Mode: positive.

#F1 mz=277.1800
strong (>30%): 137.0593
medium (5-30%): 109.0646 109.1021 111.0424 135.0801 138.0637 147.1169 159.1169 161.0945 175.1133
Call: Ion C17H25O3+, likely [M+H]+ of C17H24O3; structure open. tR 7.3 min.
Structure candidates for C17H24O3 [M+H]+, most likely first: 0.27 shogaol, CCCCCC=CC(=O)CCc1ccc(O)c(OC)c1 | 0.73 other
Annotated peaks: m/z 159.1169 C12H15+ | m/z 147.1169 C11H15+ | m/z 137.0593 C8H9O2+ | m/z 135.0801 C9H11O+ | m/z 109.1021 C8H13+ | m/z 109.0646 C7H9O+

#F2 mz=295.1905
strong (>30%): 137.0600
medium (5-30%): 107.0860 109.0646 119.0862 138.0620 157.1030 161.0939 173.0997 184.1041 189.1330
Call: Ion C17H27O4+, likely [M+H]+ of C17H26O4; structure open. tR 7.3 min.
Annotated peaks: m/z 137.0600 C8H9O2+ | m/z 119.0862 C9H11+ | m/z 109.0646 C7H9O+ | m/z 107.0860 C8H11+

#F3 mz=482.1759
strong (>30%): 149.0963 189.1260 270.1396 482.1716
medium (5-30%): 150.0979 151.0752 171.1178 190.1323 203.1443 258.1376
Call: By mass alone: 171.1178 C13H15+. No confident formula. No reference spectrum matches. tR 7.3 min.

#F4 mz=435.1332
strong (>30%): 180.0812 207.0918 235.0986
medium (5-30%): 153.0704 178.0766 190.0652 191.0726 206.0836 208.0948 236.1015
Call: Ion C22H20ClN6O2+, likely [M+H]+ of C22H19ClN6O2; structure open. tR 7.4 min.
Annotated peaks: m/z 207.0918 C14H11N2+ | m/z 206.0836 C14H10N2+• | m/z 190.0652 C14H8N+ | m/z 180.0812 C13H10N+ | m/z 153.0704 C12H9+

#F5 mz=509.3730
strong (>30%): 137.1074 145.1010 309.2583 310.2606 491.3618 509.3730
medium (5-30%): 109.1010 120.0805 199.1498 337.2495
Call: Neutral losses: H2O to 491.3618. By mass alone: 145.1010 C11H13+, 137.1074 C8H13N2+, 120.0805 C8H10N+, 109.1010 C8H13+. Possible markers: 120.0805 (phenylalanine immonium). Formula candidates: C30H50N2NaO3+ (91% of fragment height). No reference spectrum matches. tR 7.8 min.

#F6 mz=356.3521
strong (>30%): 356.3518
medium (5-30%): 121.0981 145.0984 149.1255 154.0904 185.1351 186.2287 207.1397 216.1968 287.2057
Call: Tentative composition C22H46NO2+. tR 8.0 min.

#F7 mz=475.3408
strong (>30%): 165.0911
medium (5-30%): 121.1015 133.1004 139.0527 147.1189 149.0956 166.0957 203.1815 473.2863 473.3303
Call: Tentative composition C29H47O5+. This scan alone may not settle the call. tR 8.1 min.
Annotated peaks: m/z 165.0911 C10H13O2+ | m/z 149.0956 C10H13O+ | m/z 133.1004 C10H13+ | m/z 121.1015 C9H13+

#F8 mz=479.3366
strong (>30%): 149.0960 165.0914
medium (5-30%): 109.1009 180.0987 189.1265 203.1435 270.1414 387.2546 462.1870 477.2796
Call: Tentative composition C28H47O6+. Much of the strong signal is not assigned to this ion. tR 8.3 min.

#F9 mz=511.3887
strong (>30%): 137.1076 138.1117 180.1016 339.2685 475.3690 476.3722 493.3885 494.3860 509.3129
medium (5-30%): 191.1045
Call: The ion is C32H51N2O3+. This scan alone may not settle the call. tR 8.3 min.

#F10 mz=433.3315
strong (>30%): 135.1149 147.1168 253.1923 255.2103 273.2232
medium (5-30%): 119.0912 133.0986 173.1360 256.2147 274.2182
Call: The ion is C27H45O4+. Much of the strong signal is not assigned to this ion. tR 8.3 min.

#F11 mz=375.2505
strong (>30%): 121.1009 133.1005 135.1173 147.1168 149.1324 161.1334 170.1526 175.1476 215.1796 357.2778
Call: Tentative composition C23H35O4+. tR 8.4 min.
Annotated peaks: m/z 215.1796 C16H23+ | m/z 175.1476 C13H19+ | m/z 161.1334 C12H17+ | m/z 149.1324 C11H17+ | m/z 147.1168 C11H15+ | m/z 135.1173 C10H15+ | m/z 133.1005 C10H13+ | m/z 121.1009 C9H13+

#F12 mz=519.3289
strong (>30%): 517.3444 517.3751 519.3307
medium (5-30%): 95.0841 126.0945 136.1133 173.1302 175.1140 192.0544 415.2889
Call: By mass alone: 136.1133 C9H14N+. No confident formula. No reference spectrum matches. tR 8.4 min.

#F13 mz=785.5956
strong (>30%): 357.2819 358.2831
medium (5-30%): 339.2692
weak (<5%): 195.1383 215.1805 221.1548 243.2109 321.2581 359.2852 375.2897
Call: The ion is C48H81O8+. tR 8.4 min.

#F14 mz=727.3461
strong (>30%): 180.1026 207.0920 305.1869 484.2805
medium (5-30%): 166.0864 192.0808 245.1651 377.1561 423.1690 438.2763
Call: No confident formula. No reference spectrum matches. tR 8.6 min.

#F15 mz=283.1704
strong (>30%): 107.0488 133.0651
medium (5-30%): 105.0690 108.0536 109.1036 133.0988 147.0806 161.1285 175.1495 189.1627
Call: Ion C19H23O2+, likely [M+H]+ of C19H22O2; structure open. tR 8.6 min.
Annotated peaks: m/z 147.0806 C10H11O+ | m/z 133.0651 C9H9O+ | m/z 107.0488 C7H7O+ | m/z 105.0690 C8H9+

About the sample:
Sample origin: Homo sapiens
MS platform: maXis
Study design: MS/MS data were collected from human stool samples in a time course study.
Method: maXis instrument, MS/MS
Material: stool
Title: Human Stool Study from Human Stool
Tags: Human, Time Course, Stool
Repository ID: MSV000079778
